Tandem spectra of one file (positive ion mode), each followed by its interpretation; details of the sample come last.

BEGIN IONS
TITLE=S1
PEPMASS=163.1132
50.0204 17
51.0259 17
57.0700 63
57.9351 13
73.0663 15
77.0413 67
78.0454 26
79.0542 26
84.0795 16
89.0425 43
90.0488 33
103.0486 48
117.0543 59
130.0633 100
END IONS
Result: Low-mass fragments fit 79.0542 C6H7+, 57.0700 C4H9+. No confident formula. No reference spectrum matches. Eluted at 31.6 min.

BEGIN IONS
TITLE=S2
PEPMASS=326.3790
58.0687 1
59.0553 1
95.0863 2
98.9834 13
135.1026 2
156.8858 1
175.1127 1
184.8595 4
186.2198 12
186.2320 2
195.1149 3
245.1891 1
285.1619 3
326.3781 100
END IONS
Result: Tentative composition C22H48N+. This scan alone may not settle the call. Eluted at 31.7 min.

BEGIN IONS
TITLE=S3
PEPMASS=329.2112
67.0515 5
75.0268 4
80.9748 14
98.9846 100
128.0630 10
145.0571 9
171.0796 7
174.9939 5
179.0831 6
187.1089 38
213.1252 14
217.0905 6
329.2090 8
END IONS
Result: Tentative composition C21H29O3+. The call may need more than this one scan. Much of the strong signal is not assigned to this ion. Eluted at 31.8 min.

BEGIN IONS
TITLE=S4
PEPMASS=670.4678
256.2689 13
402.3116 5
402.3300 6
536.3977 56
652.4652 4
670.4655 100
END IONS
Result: Tentative formulas, best first: C37H68NO7S+ 0.13. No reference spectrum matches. Eluted at 31.8 min.

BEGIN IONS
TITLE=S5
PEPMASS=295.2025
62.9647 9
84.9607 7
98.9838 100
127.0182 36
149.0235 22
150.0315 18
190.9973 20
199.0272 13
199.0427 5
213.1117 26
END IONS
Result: Tentative formulas, best first: C14H32O4P+ 0.21. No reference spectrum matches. Eluted at 31.8 min.

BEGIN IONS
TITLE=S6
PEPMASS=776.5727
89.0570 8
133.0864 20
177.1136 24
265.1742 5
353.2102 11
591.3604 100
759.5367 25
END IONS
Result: C38H82NO14+; most likely C38H78O14 as [M+NH4]+. No structure assigned. (p = 0.78). Eluted at 32.0 min.
Possible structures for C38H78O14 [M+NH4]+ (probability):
CCCCCCCCCCCCOCCOCCOCCOCCOCCOCCOCCOCCOCCOCCOCCOCCOCCO 0.21
other 0.79
Peak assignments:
m/z 133.0864 C6H13O3+
m/z 177.1136 C8H17O4+
m/z 353.2102 C23H29O3+
m/z 591.3604 C26H55O14+

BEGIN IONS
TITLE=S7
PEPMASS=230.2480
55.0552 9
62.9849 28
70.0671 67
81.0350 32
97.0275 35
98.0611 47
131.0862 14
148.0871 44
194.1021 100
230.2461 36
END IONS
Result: No confident formula. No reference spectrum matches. Eluted at 32.0 min.

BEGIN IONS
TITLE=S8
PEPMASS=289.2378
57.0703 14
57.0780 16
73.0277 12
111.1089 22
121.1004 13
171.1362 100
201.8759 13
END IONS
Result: Low-mass fragments fit 73.0277 C3H5O2+, 57.0703 C4H9+. No confident formula. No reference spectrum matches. Eluted at 32.1 min.

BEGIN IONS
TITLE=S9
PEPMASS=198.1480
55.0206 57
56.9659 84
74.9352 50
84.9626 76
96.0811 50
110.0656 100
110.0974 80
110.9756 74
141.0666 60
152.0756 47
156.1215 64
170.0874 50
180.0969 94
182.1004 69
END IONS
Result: Tentative composition C11H20NO2+. Much of the strong signal is not assigned to this ion. Eluted at 32.4 min.

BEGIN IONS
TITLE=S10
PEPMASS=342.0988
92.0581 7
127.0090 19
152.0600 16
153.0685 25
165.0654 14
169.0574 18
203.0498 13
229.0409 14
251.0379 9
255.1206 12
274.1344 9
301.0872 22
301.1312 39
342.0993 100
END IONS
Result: Neutral losses: C3H9NO2 to 251.0379. No confident formula. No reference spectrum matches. Eluted at 32.4 min.

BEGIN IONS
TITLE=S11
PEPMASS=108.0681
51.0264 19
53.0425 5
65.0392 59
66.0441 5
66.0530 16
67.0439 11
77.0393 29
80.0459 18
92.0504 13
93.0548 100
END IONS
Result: Low-mass fragments fit 92.0504 C6H6N+, 77.0393 C6H5+, 65.0392 C5H5+. No confident formula. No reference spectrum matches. Eluted at 32.4 min.

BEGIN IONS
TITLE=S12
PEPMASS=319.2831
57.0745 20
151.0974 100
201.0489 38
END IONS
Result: [M+H]+ of C18H38O4; a weak lead is Triethylene Glycol Monododecyl Ether, CCCCCCCCCCCCOCCOCCOCCO or something close to it. This ion alone may not settle the call. (p = 0.55). Eluted at 32.6 min.
Peak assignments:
m/z 151.0974 C6H15O4+

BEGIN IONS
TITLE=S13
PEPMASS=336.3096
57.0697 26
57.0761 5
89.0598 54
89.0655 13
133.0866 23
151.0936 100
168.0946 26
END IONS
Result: Ion formula C18H42NO4+; adduct and structure open. Eluted at 32.6 min.

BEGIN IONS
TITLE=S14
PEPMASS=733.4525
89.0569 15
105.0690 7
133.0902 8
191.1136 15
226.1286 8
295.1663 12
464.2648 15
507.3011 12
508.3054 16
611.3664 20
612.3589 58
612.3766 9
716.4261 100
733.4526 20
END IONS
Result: Neutral losses: NH3 to 716.4261. Tentative formulas, best first: C42H61N4O7+ 0.23. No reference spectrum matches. Eluted at 32.7 min.

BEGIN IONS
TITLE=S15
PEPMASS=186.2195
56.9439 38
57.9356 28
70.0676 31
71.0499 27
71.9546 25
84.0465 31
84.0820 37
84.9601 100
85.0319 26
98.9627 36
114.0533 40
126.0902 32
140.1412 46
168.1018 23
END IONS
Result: No confident formula. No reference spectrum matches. Eluted at 32.7 min.

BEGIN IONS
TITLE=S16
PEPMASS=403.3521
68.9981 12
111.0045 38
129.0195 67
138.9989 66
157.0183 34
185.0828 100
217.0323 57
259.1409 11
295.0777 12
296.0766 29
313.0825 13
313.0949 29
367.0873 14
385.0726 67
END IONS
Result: Low-mass fragments fit 129.0195 C5H5O4+. No confident formula. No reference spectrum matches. Eluted at 33.1 min.

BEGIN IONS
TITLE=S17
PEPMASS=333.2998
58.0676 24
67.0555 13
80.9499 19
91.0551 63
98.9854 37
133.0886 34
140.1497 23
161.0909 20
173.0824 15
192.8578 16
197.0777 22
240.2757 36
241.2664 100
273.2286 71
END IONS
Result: Low-mass fragments fit 91.0551 C7H7+. Often a marker: 91.0551 (benzyl or tropylium); isomers are possible. No confident formula. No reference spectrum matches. Eluted at 33.3 min.

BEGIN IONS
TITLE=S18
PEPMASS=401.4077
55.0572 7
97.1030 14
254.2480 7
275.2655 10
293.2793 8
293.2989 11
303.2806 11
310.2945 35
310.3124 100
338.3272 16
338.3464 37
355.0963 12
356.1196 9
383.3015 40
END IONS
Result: No confident formula. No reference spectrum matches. Eluted at 33.4 min.

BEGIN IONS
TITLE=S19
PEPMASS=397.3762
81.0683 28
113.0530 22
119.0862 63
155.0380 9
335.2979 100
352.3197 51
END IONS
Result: Neutral losses: C2H7N to 352.3197. Low-mass fragments fit 119.0862 C9H11+. No confident formula. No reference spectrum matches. Eluted at 33.5 min.

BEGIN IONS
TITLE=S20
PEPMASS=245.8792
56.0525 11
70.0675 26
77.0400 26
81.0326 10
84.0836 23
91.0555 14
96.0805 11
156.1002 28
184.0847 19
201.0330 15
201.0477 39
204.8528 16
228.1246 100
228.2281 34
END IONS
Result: No confident formula. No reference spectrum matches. Eluted at 33.6 min.

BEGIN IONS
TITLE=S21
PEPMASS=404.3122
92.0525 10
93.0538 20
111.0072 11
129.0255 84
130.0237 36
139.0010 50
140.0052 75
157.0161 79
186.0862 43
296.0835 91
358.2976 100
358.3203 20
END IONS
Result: Low-mass fragments fit 111.0072 C5H3O3+, 93.0538 C3H9O3+. No confident formula. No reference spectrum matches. Eluted at 33.6 min.

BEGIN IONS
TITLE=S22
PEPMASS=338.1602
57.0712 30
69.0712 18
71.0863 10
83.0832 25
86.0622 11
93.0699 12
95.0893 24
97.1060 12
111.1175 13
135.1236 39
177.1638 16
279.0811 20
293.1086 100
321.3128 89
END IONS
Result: Low-mass fragments fit 111.1175 C8H15+, 93.0699 C7H9+, 71.0863 C5H11+. No confident formula. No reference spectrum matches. Eluted at 33.7 min.

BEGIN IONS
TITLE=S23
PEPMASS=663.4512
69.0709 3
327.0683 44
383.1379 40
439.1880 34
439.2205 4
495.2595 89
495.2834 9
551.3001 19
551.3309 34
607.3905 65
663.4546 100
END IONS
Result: Tentative composition C42H64O4P+. The call may need more than this one scan. Eluted at 33.8 min.

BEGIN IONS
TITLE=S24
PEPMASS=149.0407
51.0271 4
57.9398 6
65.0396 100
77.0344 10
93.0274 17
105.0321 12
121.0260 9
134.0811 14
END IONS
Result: Tentative formulas, best first: C9H9S+ 0.54. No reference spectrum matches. Eluted at 33.9 min.

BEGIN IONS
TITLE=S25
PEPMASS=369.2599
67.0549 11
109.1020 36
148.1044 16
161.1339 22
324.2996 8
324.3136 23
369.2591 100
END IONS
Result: Low-mass fragments fit 161.1339 C12H17+, 109.1020 C8H13+, 67.0549 C5H7+. No confident formula. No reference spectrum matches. Eluted at 33.9 min.

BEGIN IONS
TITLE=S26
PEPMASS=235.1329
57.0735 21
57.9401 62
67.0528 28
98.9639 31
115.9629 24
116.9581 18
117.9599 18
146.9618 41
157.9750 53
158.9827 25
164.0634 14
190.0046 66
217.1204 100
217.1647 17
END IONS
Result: C14H19O3+; most likely C14H18O3 as [M+H]+. No structure assigned. Much of the strong signal is not assigned to this ion. Eluted at 34.0 min.

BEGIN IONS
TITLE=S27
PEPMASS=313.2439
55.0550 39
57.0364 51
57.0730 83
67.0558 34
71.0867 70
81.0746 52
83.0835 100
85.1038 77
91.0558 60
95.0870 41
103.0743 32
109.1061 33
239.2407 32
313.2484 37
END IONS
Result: Low-mass fragments fit 71.0867 C5H11+, 55.0550 C4H7+. No confident formula. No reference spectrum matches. Eluted at 34.1 min.

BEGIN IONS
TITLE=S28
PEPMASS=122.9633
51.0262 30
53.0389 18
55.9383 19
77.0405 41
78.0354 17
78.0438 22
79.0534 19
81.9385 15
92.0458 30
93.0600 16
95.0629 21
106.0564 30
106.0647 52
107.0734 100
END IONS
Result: No confident formula. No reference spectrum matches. Eluted at 34.1 min.

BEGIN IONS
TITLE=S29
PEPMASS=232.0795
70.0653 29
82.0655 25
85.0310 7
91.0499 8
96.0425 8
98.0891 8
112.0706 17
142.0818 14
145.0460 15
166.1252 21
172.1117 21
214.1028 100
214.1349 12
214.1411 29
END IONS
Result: Low-mass fragments fit 82.0655 C5H8N+, 70.0653 C4H8N+. Often a marker: 70.0653 (proline immonium); isomers are possible. No confident formula. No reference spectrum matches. Eluted at 34.2 min.

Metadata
Source given for the study: vinegar
MS platform: Agilent 5977B,  TripleTOF5600
Material: commercial vinegar
Project: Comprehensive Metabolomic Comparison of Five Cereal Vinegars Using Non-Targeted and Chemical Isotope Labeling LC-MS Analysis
